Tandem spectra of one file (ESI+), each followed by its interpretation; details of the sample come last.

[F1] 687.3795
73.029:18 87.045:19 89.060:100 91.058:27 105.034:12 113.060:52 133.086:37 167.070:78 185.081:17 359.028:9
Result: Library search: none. No confident formula. Low-mass fragments fit 89.060 C4H9O2+, 87.045 C4H7O2+, 73.029 C3H5O2+. tR 7.1 min.

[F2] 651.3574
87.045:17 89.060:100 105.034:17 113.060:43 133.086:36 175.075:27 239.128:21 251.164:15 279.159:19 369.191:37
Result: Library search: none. Ranked ion formulas (unconfirmed): C31H55O14+ 0.20. Low-mass fragments fit 89.060 C4H9O2+, 87.045 C4H7O2+. tR 7.0 min.

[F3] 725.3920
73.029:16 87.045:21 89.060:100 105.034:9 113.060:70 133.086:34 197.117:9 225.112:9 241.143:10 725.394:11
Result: Tentatively C=C(C)C(=O)OCCOCCOCCOCCOCCOCCOCCOCCOCCOCCOCCOCCOCCOCCO (C32H62O16, [M+Na]+). Another ion of the same compound would help confirm this. tR 7.1 min.
Peak formulas, by exact mass: m/z 73.029 C3H5O2+ | m/z 87.045 C4H7O2+ | m/z 89.060 C4H9O2+ | m/z 105.034 C7H5O+ | m/z 113.060 C6H9O2+ | m/z 725.394 C32H62NaO16+ (precursor)

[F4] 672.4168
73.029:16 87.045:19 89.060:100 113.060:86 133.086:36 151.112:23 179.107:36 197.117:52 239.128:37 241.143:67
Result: Best ion formula, uncertain: C31H62NO14+. tR 7.0 min.
Peak formulas, by exact mass: m/z 73.029 C3H5O2+ | m/z 87.045 C4H7O2+ | m/z 89.060 C4H9O2+ | m/z 113.060 C6H9O2+ | m/z 151.112 C10H15O+ | m/z 179.107 C11H15O2+ | m/z 197.117 C11H17O3+ | m/z 239.128 C13H19O4+ | m/z 241.143 C13H21O4+

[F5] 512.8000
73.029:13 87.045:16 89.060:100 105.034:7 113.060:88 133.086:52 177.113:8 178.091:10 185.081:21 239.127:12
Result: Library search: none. No confident formula. Low-mass fragments fit 89.060 C4H9O2+, 87.045 C4H7O2+, 73.029 C3H5O2+. tR 7.1 min.

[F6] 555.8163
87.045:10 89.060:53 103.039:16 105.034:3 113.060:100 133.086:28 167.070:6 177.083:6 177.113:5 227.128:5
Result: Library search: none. No confident formula. Low-mass fragments fit 103.039 C4H7O3+, 89.060 C4H9O2+, 87.045 C4H7O2+. tR 7.0 min.

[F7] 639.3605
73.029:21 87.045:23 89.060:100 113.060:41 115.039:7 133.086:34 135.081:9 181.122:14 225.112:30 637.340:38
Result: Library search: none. Ranked ion formulas (unconfirmed): C30H55O14+ 0.13. Low-mass fragments fit 89.060 C4H9O2+, 87.045 C4H7O2+, 73.029 C3H5O2+. tR 6.9 min.

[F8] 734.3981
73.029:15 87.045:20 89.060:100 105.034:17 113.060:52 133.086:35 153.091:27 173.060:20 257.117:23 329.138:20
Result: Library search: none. Ranked ion formulas (unconfirmed): C35H60NO15+ 0.14. Low-mass fragments fit 89.060 C4H9O2+, 87.045 C4H7O2+, 73.029 C3H5O2+. tR 6.9 min.

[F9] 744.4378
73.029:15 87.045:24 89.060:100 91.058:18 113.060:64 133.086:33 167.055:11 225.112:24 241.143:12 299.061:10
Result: C34H66NO16+; most likely C34H62O16 as [M+NH4]+. No structure assigned. tR 7.1 min.
Peak formulas, by exact mass: m/z 73.029 C3H5O2+ | m/z 87.045 C4H7O2+ | m/z 89.060 C4H9O2+ | m/z 113.060 C6H9O2+ | m/z 167.055 C5H11O6+ | m/z 225.112 C12H17O4+ | m/z 241.143 C13H21O4+

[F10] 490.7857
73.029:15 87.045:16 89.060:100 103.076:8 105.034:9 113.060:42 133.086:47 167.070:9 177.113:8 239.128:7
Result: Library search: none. No confident formula. Low-mass fragments fit 89.060 C4H9O2+, 87.045 C4H7O2+, 73.029 C3H5O2+. tR 7.1 min.

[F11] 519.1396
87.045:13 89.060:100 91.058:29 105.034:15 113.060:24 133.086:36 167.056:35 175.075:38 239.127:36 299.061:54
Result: Likely metal adduct ion. tR 7.1 min.

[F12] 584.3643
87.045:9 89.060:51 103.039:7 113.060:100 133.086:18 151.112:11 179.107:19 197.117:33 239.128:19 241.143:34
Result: Best ion formula, uncertain: C27H54NO12+. tR 7.0 min.
Peak formulas, by exact mass: m/z 87.045 C4H7O2+ | m/z 89.060 C4H9O2+ | m/z 103.039 C4H7O3+ | m/z 113.060 C6H9O2+ | m/z 151.112 C10H15O+ | m/z 179.107 C11H15O2+ | m/z 197.117 C11H17O3+ | m/z 239.128 C13H19O4+ | m/z 241.143 C13H21O4+

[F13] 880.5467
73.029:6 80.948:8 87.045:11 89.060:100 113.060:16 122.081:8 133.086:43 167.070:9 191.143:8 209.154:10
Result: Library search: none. No confident formula. Low-mass fragments fit 122.081 C4H12NO3+, 89.060 C4H9O2+, 87.045 C4H7O2+, 73.029 C3H5O2+. tR 7.1 min.

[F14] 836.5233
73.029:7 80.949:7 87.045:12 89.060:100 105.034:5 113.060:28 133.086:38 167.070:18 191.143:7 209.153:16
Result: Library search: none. No confident formula. Low-mass fragments fit 89.060 C4H9O2+, 87.045 C4H7O2+, 73.029 C3H5O2+. tR 7.0 min.

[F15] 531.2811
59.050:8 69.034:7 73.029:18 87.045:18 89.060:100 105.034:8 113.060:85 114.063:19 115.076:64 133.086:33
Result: Best ion formula, uncertain: C26H43O11+. tR 7.1 min.
Peak formulas, by exact mass: m/z 59.050 C3H7O+ | m/z 69.034 C4H5O+ | m/z 73.029 C3H5O2+ | m/z 87.045 C4H7O2+ | m/z 89.060 C4H9O2+ | m/z 105.034 C7H5O+ | m/z 113.060 C6H9O2+ | m/z 115.076 C6H11O2+

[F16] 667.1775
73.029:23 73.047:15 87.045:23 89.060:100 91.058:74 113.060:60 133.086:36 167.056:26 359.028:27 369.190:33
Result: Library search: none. No confident formula. Low-mass fragments fit 89.060 C4H9O2+, 87.045 C4H7O2+, 73.029 C3H5O2+. tR 7.1 min.

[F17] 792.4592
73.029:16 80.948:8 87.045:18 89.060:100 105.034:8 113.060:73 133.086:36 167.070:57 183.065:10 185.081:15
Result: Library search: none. No confident formula. Low-mass fragments fit 89.060 C4H9O2+, 87.045 C4H7O2+, 73.029 C3H5O2+. tR 7.1 min.

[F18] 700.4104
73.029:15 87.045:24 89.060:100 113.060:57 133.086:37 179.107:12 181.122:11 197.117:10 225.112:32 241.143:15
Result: Best ion formula, uncertain: C32H62NO15+. tR 7.0 min.
Peak formulas, by exact mass: m/z 73.029 C3H5O2+ | m/z 87.045 C4H7O2+ | m/z 89.060 C4H9O2+ | m/z 113.060 C6H9O2+ | m/z 179.107 C11H15O2+ | m/z 181.122 C11H17O2+ | m/z 197.117 C11H17O3+ | m/z 225.112 C12H17O4+ | m/z 241.143 C13H21O4+

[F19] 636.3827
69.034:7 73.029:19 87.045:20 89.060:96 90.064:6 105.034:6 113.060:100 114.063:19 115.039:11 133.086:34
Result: Best ion formula, uncertain: C27H58NO15+. The call may need more than this one scan. tR 6.9 min.
Peak formulas, by exact mass: m/z 69.034 C4H5O+ | m/z 73.029 C3H5O2+ | m/z 87.045 C4H7O2+ | m/z 89.060 C4H9O2+ | m/z 105.034 C7H5O+ | m/z 113.060 C6H9O2+ | m/z 115.039 C5H7O3+
Ranked candidates for C27H54O15 [M+NH4]+: 8% O=C(O)CCOCCOCCOCCOCCOCCOCCOCCOCCOCCOCCOCCOCCO | 8% COC(=O)COCCOCCOCCOCCOCCOCCOCCOCCOCCOCCOCCOCCO | 84% not listed

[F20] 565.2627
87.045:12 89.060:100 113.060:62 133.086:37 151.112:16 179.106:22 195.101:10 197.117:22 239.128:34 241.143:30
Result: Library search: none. Ranked ion formulas (unconfirmed): C29H41O11+ 0.20. Low-mass fragments fit 89.060 C4H9O2+, 87.045 C4H7O2+. tR 7.0 min.

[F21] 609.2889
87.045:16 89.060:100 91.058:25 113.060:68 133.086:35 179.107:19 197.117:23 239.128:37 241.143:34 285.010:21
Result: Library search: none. No confident formula. Low-mass fragments fit 89.060 C4H9O2+, 87.045 C4H7O2+. tR 7.0 min.

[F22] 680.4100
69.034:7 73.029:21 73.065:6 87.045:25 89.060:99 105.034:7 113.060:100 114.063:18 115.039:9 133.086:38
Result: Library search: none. No confident formula. Low-mass fragments fit 89.060 C4H9O2+, 87.045 C4H7O2+, 73.029 C3H5O2+. tR 7.1 min.

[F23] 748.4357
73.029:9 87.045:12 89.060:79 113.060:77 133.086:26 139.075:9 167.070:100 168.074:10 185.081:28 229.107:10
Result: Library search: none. No confident formula. Low-mass fragments fit 89.060 C4H9O2+, 87.045 C4H7O2+, 73.029 C3H5O2+. tR 7.2 min.

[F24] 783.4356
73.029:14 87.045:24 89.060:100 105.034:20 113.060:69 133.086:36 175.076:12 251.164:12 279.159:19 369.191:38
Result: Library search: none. No confident formula. Low-mass fragments fit 89.060 C4H9O2+, 87.045 C4H7O2+, 73.029 C3H5O2+. tR 7.1 min.

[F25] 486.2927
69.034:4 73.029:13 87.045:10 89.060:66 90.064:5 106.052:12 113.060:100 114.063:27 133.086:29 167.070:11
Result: Best ion formula, uncertain: C21H44NO11+. The call may need more than this one scan. tR 7.1 min.
Peak formulas, by exact mass: m/z 69.034 C4H5O+ | m/z 73.029 C3H5O2+ | m/z 87.045 C4H7O2+ | m/z 89.060 C4H9O2+ | m/z 113.060 C6H9O2+ | m/z 167.070 C9H11O3+

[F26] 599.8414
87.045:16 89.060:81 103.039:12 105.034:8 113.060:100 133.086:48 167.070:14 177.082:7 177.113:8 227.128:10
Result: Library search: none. No confident formula. Low-mass fragments fit 89.060 C4H9O2+, 87.045 C4H7O2+. tR 7.1 min.

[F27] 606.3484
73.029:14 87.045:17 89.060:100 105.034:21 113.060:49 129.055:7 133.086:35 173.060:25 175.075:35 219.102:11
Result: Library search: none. Ranked ion formulas (unconfirmed): C29H52NO12+ 0.29. Low-mass fragments fit 89.060 C4H9O2+, 87.045 C4H7O2+, 73.029 C3H5O2+. tR 7.0 min.

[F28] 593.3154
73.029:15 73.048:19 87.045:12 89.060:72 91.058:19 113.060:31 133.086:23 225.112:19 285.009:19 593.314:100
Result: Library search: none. Ranked ion formulas (unconfirmed): C32H49O8S+ 0.13. Low-mass fragments fit 89.060 C4H9O2+, 87.045 C4H7O2+, 73.029 C3H5O2+. tR 7.0 min.

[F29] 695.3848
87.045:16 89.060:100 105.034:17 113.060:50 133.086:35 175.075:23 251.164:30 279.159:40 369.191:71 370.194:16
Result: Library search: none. Ranked ion formulas (unconfirmed): C33H59O15+ 0.21. Low-mass fragments fit 89.060 C4H9O2+, 87.045 C4H7O2+. tR 7.0 min.

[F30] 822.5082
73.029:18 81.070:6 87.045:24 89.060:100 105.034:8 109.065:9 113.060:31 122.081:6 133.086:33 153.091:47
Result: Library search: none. No confident formula. Low-mass fragments fit 122.081 C4H12NO3+, 89.060 C4H9O2+, 87.045 C4H7O2+, 73.029 C3H5O2+. tR 6.9 min.

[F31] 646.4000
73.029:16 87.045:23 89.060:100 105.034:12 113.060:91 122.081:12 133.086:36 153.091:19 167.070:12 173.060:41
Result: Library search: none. No confident formula. Low-mass fragments fit 122.081 C4H12NO3+, 89.060 C4H9O2+, 87.045 C4H7O2+, 73.029 C3H5O2+. tR 7.0 min.

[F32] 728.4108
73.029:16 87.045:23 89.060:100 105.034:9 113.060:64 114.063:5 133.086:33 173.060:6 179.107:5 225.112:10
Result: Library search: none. No confident formula. Low-mass fragments fit 89.060 C4H9O2+, 87.045 C4H7O2+, 73.029 C3H5O2+. tR 6.9 min.

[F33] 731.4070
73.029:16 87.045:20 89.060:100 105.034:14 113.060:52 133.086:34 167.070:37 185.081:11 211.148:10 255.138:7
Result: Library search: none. No confident formula. Low-mass fragments fit 89.060 C4H9O2+, 87.045 C4H7O2+, 73.029 C3H5O2+. tR 7.1 min.

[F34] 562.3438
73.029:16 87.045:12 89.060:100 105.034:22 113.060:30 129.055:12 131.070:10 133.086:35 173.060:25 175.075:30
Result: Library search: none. No confident formula. Low-mass fragments fit 89.060 C4H9O2+, 87.045 C4H7O2+, 73.029 C3H5O2+. tR 7.0 min.

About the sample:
Source: Theonella swinhoei
Instrument: Q Exactive
Sample: strain: yellow chemotype
Title: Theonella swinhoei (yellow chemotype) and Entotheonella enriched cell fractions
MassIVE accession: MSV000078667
